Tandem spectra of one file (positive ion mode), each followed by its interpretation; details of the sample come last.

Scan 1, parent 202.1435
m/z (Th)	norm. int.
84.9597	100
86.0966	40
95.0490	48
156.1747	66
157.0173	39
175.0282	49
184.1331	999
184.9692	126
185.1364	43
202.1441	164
Best ion formula, uncertain: C10H20NO3+. Estimated probability 0.88. Retention time: 0.2 min.
Peaks: 202.1441 C10H20NO3+ (precursor) | 184.1331 C10H18NO2+ loss of H2O | 95.0490 C6H7O+

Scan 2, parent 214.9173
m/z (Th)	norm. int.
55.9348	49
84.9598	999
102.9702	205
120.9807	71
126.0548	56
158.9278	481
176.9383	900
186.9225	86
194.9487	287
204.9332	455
Reads as inorganic or metal-containing ion. Estimated probability 0.80. Retention time: 0.2 min.

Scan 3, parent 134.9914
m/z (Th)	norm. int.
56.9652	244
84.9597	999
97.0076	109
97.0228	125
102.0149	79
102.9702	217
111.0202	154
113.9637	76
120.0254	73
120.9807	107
Reads as inorganic or metal-containing ion. This scan alone may not settle the call. Estimated probability 0.78. Retention time: 0.2 min.

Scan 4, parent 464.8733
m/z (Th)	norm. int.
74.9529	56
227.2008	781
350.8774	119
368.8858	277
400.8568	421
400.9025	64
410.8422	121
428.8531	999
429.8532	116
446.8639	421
Reads as inorganic or metal-containing ion. Estimated probability 0.80. Retention time: 0.2 min.

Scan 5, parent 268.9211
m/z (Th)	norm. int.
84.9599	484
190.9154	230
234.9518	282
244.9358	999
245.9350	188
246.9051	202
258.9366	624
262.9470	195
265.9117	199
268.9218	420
Reads as inorganic or metal-containing ion. Estimated probability 0.80. Retention time: 0.2 min.

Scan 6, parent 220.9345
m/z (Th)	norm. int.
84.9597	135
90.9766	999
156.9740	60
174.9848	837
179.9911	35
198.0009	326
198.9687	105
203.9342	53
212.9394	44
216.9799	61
Reads as inorganic or metal-containing ion. Estimated probability 0.80. Retention time: 0.2 min.

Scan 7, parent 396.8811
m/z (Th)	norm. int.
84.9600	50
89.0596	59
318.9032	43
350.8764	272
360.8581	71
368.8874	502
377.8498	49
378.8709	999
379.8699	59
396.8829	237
Reads as inorganic or metal-containing ion. Estimated probability 0.80. Retention time: 0.2 min.

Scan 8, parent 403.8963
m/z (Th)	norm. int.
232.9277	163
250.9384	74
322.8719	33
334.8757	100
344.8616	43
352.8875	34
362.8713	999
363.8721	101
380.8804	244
Reads as inorganic or metal-containing ion. Estimated probability 0.80. Retention time: 0.2 min.

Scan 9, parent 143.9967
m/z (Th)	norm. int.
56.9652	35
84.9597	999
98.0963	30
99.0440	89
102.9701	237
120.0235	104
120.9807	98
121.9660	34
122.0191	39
Reads as inorganic or metal-containing ion. Estimated probability 0.80. Retention time: 0.2 min.

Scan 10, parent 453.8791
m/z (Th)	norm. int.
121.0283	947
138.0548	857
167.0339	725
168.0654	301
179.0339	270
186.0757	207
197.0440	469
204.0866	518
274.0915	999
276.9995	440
Reads as inorganic or metal-containing ion. This scan alone may not settle the call. Estimated probability 0.78. Retention time: 0.2 min.

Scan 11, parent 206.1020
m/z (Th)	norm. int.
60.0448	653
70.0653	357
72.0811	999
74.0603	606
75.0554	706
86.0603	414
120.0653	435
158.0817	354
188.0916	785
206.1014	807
Likely formula C8H15NO5 ([M+H]+, ion C8H16NO5+). Estimated probability 0.76. Retention time: 0.3 min.
Ranked candidates for C8H15NO5 [M+H]+: 2-(Acetylamino)-2,6-Dideoxy-Alpha-Galactopyranose, CC(=O)NC1C(O)OC(C)C(O)C1O (0.19) | 1-Deoxy-N-acetylglucosamine, CC(=O)NC1COC(CO)C(O)C1O (0.09) | 3-(ethylideneamino)-6-(hydroxymethyl)oxane-2,4,5-triol, CC=NC1C(O)OC(CO)C(O)C1O (0.03) | none of these (0.69)
Peaks: 206.1014 C8H16NO5+ (precursor) | 188.0916 C8H14NO4+ loss of H2O | 158.0817 C7H12NO3+ loss of CH4O2 | 120.0653 C4H10NO3+ loss of C4H6O2 | 86.0603 C4H8NO+ | 74.0603 C3H8NO+ | 72.0811 C4H10N+ | 70.0653 C4H8N+ | 60.0448 C2H6NO+

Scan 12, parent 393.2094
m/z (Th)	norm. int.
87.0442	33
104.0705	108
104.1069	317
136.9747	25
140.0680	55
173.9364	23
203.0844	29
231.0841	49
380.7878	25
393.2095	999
Ion formula C16H34NaO9+; adduct and structure open. Another ion of the same compound would help confirm this. Retention time: 0.3 min.

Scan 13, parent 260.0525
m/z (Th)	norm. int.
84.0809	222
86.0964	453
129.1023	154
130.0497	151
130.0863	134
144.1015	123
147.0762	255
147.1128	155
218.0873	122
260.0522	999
Reads as inorganic or metal-containing ion. This scan alone may not settle the call. Estimated probability 0.78. Retention time: 0.3 min.

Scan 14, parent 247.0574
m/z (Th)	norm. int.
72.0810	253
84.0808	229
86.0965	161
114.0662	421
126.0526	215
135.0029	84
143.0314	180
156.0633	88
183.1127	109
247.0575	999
Low-mass fragments fit 114.0662 C4H8N3O+, 86.0965 C5H12N+, 84.0808 C5H10N+, 72.0810 C4H10N+. Commonly read as 86.0965 (leucine or isoleucine immonium), 84.0808 (lysine or pipecolate immonium), though other structures fit. Retention time: 0.3 min.

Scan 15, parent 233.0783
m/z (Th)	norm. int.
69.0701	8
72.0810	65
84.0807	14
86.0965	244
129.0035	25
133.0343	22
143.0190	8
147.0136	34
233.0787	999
Low-mass fragments fit 86.0965 C5H12N+, 84.0807 C5H10N+, 72.0810 C4H10N+. Commonly read as 86.0965 (leucine or isoleucine immonium), though other structures fit. Retention time: 0.3 min.

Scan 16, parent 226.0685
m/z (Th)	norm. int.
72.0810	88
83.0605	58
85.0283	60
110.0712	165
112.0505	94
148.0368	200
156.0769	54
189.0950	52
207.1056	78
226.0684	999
Best ion formula, uncertain: C8H13NNaO5+. This scan alone may not settle the call. Retention time: 0.3 min.

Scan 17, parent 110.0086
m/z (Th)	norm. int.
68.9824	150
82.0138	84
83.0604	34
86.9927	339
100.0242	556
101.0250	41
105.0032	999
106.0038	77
Likely magnesium adduct ion: MgC3H4NO2+. Estimated probability 0.96. Retention time: 0.3 min.

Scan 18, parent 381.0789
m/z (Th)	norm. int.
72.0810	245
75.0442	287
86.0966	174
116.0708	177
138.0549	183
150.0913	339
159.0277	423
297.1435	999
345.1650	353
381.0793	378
Low-mass fragments fit 150.0913 C9H12NO+, 138.0549 C7H8NO2+, 116.0708 C5H10NO2+, 86.0966 C5H12N+, 75.0442 C3H7O2+, 72.0810 C4H10N+. Commonly read as 86.0966 (leucine or isoleucine immonium), though other structures fit. Retention time: 0.3 min.

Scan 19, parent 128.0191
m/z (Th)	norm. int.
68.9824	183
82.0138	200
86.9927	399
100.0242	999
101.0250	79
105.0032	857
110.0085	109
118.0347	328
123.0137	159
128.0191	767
Likely magnesium adduct ion: MgC3H6NO3+. Estimated probability 0.73. Retention time: 0.3 min.

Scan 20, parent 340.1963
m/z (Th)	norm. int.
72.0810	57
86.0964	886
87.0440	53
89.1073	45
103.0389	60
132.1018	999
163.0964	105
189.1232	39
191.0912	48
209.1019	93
Best ion formula, uncertain: C14H30NO8+. Estimated probability 0.66. Retention time: 0.4 min.
Peaks: 209.1019 C8H17O6+ | 191.0912 C8H15O5+ | 163.0964 C7H15O4+ | 132.1018 C6H14NO2+ | 103.0389 C4H7O3+ | 87.0440 C4H7O2+ | 86.0964 C5H12N+ | 72.0810 C4H10N+

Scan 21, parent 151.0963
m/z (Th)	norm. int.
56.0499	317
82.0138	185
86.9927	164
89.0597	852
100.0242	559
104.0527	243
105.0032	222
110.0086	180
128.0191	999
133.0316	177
Ion formula C6H15O4+; adduct and structure open. Much of the strong signal is not assigned to this ion. Retention time: 0.4 min.

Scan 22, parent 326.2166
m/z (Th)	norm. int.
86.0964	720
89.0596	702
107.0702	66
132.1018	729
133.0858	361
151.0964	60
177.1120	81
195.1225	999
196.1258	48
Best ion formula, uncertain: C14H32NO7+. Another ion of the same compound would help confirm this. Estimated probability 0.57. Retention time: 0.4 min.
Peaks: 195.1225 C8H19O5+ | 177.1120 C8H17O4+ | 151.0964 C6H15O4+ | 132.1018 C6H14NO2+ | 107.0702 C4H11O3+ | 89.0596 C4H9O2+ | 86.0964 C5H12N+

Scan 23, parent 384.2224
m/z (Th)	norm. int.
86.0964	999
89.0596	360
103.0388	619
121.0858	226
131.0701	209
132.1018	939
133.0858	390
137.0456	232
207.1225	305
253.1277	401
Ranked ion formulas (unconfirmed): C16H34NO9+ (score 0.67, explains 88%). Assuming C16H34NO9+: fragments: 253.1277 C10H21O7+, 207.1225 C9H19O5+, 131.0701 C6H11O3+, 121.0858 C5H13O3+, 103.0388 C4H7O3+, 89.0596 C4H9O2+. Retention time: 0.4 min.

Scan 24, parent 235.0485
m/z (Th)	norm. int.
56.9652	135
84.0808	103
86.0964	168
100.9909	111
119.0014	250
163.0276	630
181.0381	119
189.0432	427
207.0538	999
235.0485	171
Reads as metal adduct ion. Estimated probability 0.90. Retention time: 0.4 min.

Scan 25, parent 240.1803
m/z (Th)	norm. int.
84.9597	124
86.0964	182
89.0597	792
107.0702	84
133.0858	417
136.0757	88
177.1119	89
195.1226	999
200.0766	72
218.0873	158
Likely formula C10H22O5 ([M+NH4]+, ion C10H26NO5+). Estimated probability 0.79. Retention time: 0.4 min.
Ranked candidates for C10H22O5 [M+NH4]+: 3,6,9,12-Tetraoxatetradecan-1-ol, CCOCCOCCOCCOCCO (0.32) | none of these (0.68)
Peaks: 195.1226 C8H19O5+ loss of C2H7N | 177.1119 C8H17O4+ loss of C2H9NO | 107.0702 C4H11O3+ | 89.0597 C4H9O2+

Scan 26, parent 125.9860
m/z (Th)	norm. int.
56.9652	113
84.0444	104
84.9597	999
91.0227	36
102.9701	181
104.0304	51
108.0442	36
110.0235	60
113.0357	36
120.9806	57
Likely calcium adduct ion: CaC3H4NO2+. Estimated probability 0.65. Retention time: 0.4 min.

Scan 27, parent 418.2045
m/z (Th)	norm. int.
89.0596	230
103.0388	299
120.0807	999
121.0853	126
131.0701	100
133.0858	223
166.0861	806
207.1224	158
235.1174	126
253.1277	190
Ranked ion formulas (unconfirmed): C17H33NNaO9+ (score 0.21, explains 94%). Low-mass fragments fit 131.0701 C6H11O3+, 120.0807 C8H10N+, 103.0388 C4H7O3+, 89.0596 C4H9O2+. Commonly read as 120.0807 (phenylalanine immonium), 89.0596 (polyethylene glycol unit), though other structures fit. Retention time: 0.5 min.

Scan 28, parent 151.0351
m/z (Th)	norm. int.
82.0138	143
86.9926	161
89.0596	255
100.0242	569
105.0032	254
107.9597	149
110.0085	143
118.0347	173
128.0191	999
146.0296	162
Likely magnesium adduct ion: MgC5H7N2O2+. Estimated probability 0.79. Retention time: 0.5 min.

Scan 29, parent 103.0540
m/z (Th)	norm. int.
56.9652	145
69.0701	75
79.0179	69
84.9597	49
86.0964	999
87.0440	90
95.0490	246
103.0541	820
Unknown. Retention time: 0.5 min.

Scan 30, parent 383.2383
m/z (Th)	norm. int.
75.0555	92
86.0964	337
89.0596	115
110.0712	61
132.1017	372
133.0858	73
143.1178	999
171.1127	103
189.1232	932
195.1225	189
Low-mass fragments fit 171.1127 C8H15N2O2+, 143.1178 C7H15N2O+, 132.1017 C6H14NO2+, 110.0712 C5H8N3+, 89.0596 C4H9O2+, 86.0964 C5H12N+, 75.0555 C2H7N2O+. Commonly read as 86.0964 (leucine or isoleucine immonium), though other structures fit. Retention time: 0.5 min.

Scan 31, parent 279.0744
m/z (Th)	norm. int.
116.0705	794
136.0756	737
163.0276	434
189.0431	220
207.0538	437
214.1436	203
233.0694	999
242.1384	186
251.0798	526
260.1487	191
Mass differences fit CO to 251.0798, CH2O2 to 233.0694. Low-mass fragments fit 136.0756 C8H10NO+, 116.0705 C5H10NO2+. Commonly read as 136.0756 (tyrosine immonium), though other structures fit. Retention time: 0.5 min.

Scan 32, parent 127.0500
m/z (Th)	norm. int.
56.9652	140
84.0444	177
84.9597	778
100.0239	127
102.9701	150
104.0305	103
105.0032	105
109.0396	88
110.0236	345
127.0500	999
Ion formula C5H7N2O2+; adduct and structure open. Retention time: 0.5 min.

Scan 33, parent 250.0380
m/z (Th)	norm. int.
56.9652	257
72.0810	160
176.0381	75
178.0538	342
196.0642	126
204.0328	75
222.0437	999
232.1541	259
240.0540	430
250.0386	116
Likely calcium adduct ion: CaC10H12NO4+. Estimated probability 0.63. Retention time: 0.5 min.

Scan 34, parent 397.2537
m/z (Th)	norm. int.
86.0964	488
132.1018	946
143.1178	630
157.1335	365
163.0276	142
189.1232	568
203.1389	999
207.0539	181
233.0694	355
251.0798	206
Low-mass fragments fit 157.1335 C8H17N2O+, 143.1178 C7H15N2O+, 132.1018 C6H14NO2+, 86.0964 C5H12N+. Commonly read as 86.0964 (leucine or isoleucine immonium), though other structures fit. Retention time: 0.5 min.

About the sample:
Sample origin: Homo sapiens
MS platform: Q Exactive
Study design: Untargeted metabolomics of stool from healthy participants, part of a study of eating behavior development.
Clinical group: healthy
Method: C18 RP-UHPLC, Q Exactive, positive mode
Material: stool
Extract: ethanol-water (9:1)
Dataset: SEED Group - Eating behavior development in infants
